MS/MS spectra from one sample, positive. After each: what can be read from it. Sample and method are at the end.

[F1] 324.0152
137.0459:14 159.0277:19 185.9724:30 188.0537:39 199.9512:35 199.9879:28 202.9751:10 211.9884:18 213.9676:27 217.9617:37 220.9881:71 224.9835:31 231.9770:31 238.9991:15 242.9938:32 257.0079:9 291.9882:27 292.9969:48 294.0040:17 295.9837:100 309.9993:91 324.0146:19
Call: Losses from the precursor: C2H4 to 295.9837, CH2O to 294.0040. Low-mass fragments fit 137.0459 C5H5N4O+. Retention time: 1.0 min.

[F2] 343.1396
89.0602:36[C4H9O2+] 90.9771:13 103.1149:3 137.0456:7[C4H9O5+] 149.0233:100[C8H5O3+] 159.0276:52 164.0929:9 171.0143:21[C3H7O8+] 176.8072:3 181.0091:5 199.9515:3 237.0741:3 274.0231:4 274.9037:4 289.8918:12 301.8924:10 302.0200:4 319.9024:11
Call: Tentatively bis[2-(2-hydroxyethoxy)ethyl] benzene-1,2-dicarboxylate, O=C(OCCOCCO)c1ccccc1C(=O)OCCOCCO or a related isomer (C16H22O8, [M+H]+). Likely class: Benzene and substituted derivatives. Confidence 0.51. Retention time: 1.0 min.
Candidates for C16H22O8 [M+H]+, with the chance of each: bis[2-(2-hydroxyethoxy)ethyl] benzene-1,2-dicarboxylate, O=C(OCCOCCO)c1ccccc1C(=O)OCCOCCO: 0.36; not listed: 0.64

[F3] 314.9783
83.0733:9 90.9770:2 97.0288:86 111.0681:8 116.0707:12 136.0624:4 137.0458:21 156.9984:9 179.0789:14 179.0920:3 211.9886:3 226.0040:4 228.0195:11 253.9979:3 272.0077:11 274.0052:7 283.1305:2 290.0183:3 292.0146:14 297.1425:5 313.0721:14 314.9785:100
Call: Low-mass fragments fit 97.0288 C5H5O2+. Retention time: 1.0 min.

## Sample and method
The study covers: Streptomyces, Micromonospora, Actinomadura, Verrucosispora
Acquired on: Q Exactive
Material: bacterial culture crude extract
Extract: ethyl acetate
Strain: PTE-005
Method: Q Exactive, C18, positive mode
Time: 7 days
Medium: medium A1
Dataset: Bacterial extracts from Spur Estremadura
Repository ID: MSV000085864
